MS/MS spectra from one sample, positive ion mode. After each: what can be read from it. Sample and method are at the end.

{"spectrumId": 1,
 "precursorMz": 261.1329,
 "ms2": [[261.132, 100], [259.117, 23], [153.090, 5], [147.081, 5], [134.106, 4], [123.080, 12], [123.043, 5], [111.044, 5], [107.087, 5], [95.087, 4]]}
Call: Formula candidates: C12H21O6+ 0.76. Top candidate: [M+H]+ of C12H20O6. Assuming C12H21O6+: fragment formulas: 153.090 C9H13O2+, 147.081 C10H11O+, 111.044 C6H7O2+, 107.087 C8H11+. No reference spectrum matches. It comes off at 8.7 min.

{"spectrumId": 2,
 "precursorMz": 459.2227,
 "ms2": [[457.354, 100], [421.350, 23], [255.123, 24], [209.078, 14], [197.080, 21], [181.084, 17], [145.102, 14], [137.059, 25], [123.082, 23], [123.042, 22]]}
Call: Reads as magnesium adduct ion (MgC16H38N3O8Cl+). A better scan would help confirm this. Estimated probability 0.62. It comes off at 8.4 min.

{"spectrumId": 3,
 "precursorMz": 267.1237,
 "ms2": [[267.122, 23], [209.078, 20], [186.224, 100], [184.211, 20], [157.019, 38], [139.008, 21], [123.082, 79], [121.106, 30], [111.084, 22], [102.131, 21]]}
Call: No confident formula. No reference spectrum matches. It comes off at 6.7 min.

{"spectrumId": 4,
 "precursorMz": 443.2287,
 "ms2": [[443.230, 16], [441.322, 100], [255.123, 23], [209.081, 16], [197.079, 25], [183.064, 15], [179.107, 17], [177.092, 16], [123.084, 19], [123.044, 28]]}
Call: No confident formula. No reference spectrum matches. It comes off at 7.5 min.

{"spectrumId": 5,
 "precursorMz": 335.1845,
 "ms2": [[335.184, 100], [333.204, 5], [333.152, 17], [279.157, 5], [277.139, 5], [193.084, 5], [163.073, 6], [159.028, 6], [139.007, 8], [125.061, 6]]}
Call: Small ions: 125.061 C7H9O2+. No confident formula. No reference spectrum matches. It comes off at 4.8 min.

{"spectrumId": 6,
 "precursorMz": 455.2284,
 "ms2": [[323.149, 46, "C15H24NaO6+"], [267.120, 62], [237.112, 36], [209.079, 86], [197.082, 36], [193.086, 52, "C11H13O3+"], [181.085, 33], [137.056, 34], [123.082, 46], [123.042, 100]]}
Call: Ion C21H36NaO9+, likely [M+Na]+ of C21H36O9; structure open. A better scan would help confirm this. Estimated probability 0.81. It comes off at 8.5 min.

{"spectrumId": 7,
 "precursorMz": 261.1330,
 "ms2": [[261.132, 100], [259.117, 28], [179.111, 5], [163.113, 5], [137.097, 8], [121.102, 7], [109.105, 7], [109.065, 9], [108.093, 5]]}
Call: Formula candidates: C12H21O6+ 0.70. Top candidate: [M+H]+ of C12H20O6. Assuming C12H21O6+: fragment formulas: 163.113 C11H15O+, 137.097 C9H13O+, 121.102 C9H13+, 109.065 C7H9O+. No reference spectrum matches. It comes off at 8.2 min.

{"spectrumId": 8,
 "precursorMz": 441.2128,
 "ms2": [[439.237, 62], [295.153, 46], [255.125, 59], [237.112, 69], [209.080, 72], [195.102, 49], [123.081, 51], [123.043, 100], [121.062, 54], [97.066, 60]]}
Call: Small ions: 97.066 C6H9O+. Formula candidates: C23H29N4O5+ 0.08. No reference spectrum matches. It comes off at 8.3 min.

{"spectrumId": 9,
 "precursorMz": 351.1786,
 "ms2": [[349.193, 100], [293.133, 53, "C14H22NaO5+"], [291.126, 35], [233.113, 35, "C12H18NaO3+"], [179.067, 33], [175.028, 42], [157.019, 68], [155.072, 35, "C8H11O3+"], [123.082, 49], [123.044, 64]]}
Call: Best ion formula, uncertain: C17H28NaO6+. This spectrum alone may not be enough to confirm it. Estimated probability 0.68. It comes off at 4.6 min.

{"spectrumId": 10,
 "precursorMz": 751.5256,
 "ms2": [[751.526, 100, "C37H76NaO13+ precursor"], [193.088, 1, "C11H13O3+"], [137.059, 1], [123.082, 1], [123.042, 1]]}
Call: Best ion formula, uncertain: C37H76NaO13+. Another ion of the same compound would help confirm this. Estimated probability 0.55. It comes off at 7.8 min.

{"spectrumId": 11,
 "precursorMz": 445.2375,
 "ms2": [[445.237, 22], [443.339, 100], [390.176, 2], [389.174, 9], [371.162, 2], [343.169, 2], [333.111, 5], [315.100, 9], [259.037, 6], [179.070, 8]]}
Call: Best ion formula, uncertain: C20H39NaO7P+. A better scan would help confirm this. Some main peaks are unassigned, so the spectrum may be mixed. It comes off at 7.9 min.

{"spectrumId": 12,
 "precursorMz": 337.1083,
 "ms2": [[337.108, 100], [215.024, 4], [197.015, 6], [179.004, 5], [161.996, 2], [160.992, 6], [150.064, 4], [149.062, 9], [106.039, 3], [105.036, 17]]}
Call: Ion formula C18H18NaO5+; adduct and structure open. It comes off at 6.4 min.

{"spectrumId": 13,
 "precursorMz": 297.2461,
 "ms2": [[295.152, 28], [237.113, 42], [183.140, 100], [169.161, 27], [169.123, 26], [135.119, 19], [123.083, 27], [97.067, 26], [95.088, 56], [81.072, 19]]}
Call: No confident formula. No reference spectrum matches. It comes off at 7.4 min.

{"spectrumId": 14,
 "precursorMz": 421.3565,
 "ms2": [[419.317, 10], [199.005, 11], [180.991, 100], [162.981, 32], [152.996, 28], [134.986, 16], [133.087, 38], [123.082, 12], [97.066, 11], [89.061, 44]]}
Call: Best ion formula, uncertain: C23H49O6+. Some main peaks are unassigned, so the spectrum may be mixed. It comes off at 8.0 min.

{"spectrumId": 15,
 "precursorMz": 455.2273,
 "ms2": [[455.227, 100, "C21H36NaO9+ precursor"], [323.148, 9, "C15H24NaO6+"], [237.113, 8], [235.128, 10], [209.078, 24], [197.081, 8], [195.098, 9], [123.082, 9], [123.043, 26], [99.046, 9]]}
Call: Best ion formula, uncertain: C21H36NaO9+. This spectrum alone may not be enough to confirm it. Estimated probability 0.59. It comes off at 5.3 min.

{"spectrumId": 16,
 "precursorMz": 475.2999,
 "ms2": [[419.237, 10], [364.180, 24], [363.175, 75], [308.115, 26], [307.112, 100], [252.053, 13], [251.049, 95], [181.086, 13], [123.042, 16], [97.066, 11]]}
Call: Ion C28H44O4P+, likely [M+H]+ of C28H43O4P; structure open. It comes off at 8.3 min.

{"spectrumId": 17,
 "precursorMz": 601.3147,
 "ms2": [[601.315, 100, "C28H51NaO10P+ precursor"], [545.252, 17, "C24H43NaO10P+"], [528.251, 8], [527.242, 15, "C24H41NaO9P+"], [499.248, 15], [471.180, 11, "C20H33NaO9P+"], [315.100, 44], [259.036, 22], [179.070, 18], [123.043, 7]]}
Call: Ion C28H51NaO10P+, likely [M+Na]+ of C28H51O10P; structure open. A better scan would help confirm this. Estimated probability 0.74. It comes off at 8.6 min.

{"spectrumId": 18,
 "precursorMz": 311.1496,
 "ms2": [[309.169, 8], [251.092, 7, "C13H15O5+"], [181.086, 7], [149.061, 100, "C9H9O2+"], [135.118, 5, "C10H15+"], [123.081, 11], [121.105, 5], [121.066, 5, "C8H9O+"], [109.106, 5], [105.035, 47, "C7H5O+"]]}
Call: Best ion formula, uncertain: C16H23O6+. A better scan would help confirm this. Estimated probability 0.69. It comes off at 6.4 min.

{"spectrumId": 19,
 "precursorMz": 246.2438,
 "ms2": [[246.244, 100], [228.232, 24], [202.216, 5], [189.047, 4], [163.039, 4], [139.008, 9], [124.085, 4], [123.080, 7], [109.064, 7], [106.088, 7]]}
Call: Ion formula C14H32NO2+; adduct and structure open. A better scan would help confirm this. It comes off at 5.0 min.

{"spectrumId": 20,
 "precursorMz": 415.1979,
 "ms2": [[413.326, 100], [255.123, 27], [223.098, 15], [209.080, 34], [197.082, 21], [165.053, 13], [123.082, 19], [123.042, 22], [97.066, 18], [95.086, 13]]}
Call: Small ions: 95.086 C7H11+. No confident formula. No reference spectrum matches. It comes off at 8.4 min.

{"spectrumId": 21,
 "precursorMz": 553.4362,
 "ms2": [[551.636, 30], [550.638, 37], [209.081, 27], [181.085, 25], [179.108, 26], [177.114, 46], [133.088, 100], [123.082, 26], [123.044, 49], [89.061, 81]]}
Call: Small ions: 89.061 C4H9O2+. No confident formula. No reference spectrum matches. It comes off at 8.0 min.

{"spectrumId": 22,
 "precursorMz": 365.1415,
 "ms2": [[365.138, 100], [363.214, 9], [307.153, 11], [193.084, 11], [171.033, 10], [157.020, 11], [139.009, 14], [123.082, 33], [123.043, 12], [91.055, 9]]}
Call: Small ions: 91.055 C7H7+. No confident formula. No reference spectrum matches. It comes off at 6.9 min.

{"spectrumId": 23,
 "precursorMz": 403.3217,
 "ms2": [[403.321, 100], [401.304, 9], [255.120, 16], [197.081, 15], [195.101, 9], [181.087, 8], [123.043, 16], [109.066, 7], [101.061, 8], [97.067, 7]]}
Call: Best ion formula, uncertain: C26H43O3+. A better scan would help confirm this. It comes off at 8.5 min.

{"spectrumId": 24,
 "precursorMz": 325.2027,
 "ms2": [[325.201, 100, "C18H29O5+ precursor"], [323.148, 4], [269.139, 13, "C14H21O5+"], [265.110, 4], [237.109, 2], [209.082, 2], [139.006, 3], [123.081, 7], [121.101, 3, "C9H13+"], [105.072, 2]]}
Call: Best ion formula, uncertain: C18H29O5+. A better scan would help confirm this. Estimated probability 0.77. It comes off at 7.8 min.

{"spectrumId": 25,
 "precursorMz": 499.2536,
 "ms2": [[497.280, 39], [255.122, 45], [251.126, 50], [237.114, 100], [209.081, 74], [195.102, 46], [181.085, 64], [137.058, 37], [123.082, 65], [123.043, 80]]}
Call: No confident formula. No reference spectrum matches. It comes off at 8.3 min.

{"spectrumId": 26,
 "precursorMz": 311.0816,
 "ms2": [[311.082, 15, "C12H15N4O4S+ precursor"], [245.104, 11, "C12H13N4O2+"], [218.023, 9, "C6H8N3O4S+"], [173.059, 9], [156.077, 100, "C6H10N3O2+"], [156.012, 36, "C6H6NO2S+"], [155.069, 7], [154.062, 11, "C6H8N3O2+"], [108.045, 40, "C6H6NO+"], [92.050, 19, "C6H6N+"]]}
Call: [M+H]+ of C12H14N4O4S, probably Sulfadimethoxine, COc1cc(NS(=O)(=O)c2ccc(N)cc2)nc(OC)n1. Likely class: Benzene and substituted derivatives. Estimated probability 0.79. It comes off at 4.3 min.
Structure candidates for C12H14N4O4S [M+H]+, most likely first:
  Sulfadimethoxine, COc1cc(NS(=O)(=O)c2ccc(N)cc2)nc(OC)n1, p=0.79
  sulphamoprine, COc1cc(OC)nc(NS(=O)(=O)c2ccc(N)cc2)n1, p=0.09
  Sulfadoxine, COc1ncnc(NS(=O)(=O)c2ccc(N)cc2)c1OC, p=0.05
  not listed, p=0.07

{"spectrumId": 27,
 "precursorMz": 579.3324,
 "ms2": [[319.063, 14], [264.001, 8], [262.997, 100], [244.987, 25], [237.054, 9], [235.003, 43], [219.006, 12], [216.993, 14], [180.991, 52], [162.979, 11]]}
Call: Best ion formula, uncertain: C28H52O10P+. Another ion of the same compound would help confirm this. It comes off at 8.6 min.

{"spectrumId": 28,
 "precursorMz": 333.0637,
 "ms2": [[333.064, 100, "C12H14N4NaO4S+ precursor"], [331.210, 12], [277.143, 13], [181.037, 6], [157.017, 6], [156.078, 6], [145.024, 9, "C4H5N2O4+"], [139.007, 8], [121.101, 8, "C9H13+"], [97.065, 7, "C6H9O+"]]}
Call: Ion formula C12H14N4NaO4S+; adduct and structure open. Likely class: Benzene and substituted derivatives. Another ion of the same compound would help confirm this. Estimated probability 0.98. It comes off at 4.3 min.

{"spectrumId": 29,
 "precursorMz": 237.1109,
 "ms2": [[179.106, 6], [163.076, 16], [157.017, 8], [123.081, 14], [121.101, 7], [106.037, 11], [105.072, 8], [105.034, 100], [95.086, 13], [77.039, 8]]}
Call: Formula candidates: C13H17O4+ 0.51. Top candidate: [M+H]+ of C13H16O4. Assuming C13H17O4+: assigned ions: 179.106 C11H15O2+, 163.076 C10H11O2+, 121.101 C9H13+, 105.034 C7H5O+, 95.086 C7H11+, 77.039 C6H5+. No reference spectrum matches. It comes off at 5.1 min.

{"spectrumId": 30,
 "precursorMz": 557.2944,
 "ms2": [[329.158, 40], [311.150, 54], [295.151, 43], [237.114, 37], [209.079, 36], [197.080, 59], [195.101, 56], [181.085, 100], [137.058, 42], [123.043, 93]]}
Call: Formula candidates: C28H45O11+ 0.20. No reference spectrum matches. It comes off at 8.8 min.

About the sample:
Acquired on: maXis
Sample metadata: run type: blank; method: C18 RP-UHPLC, positive ESI, Bruker maXis Impact HD
Data set: feeding study
Keywords: human, fecal, swab wash test
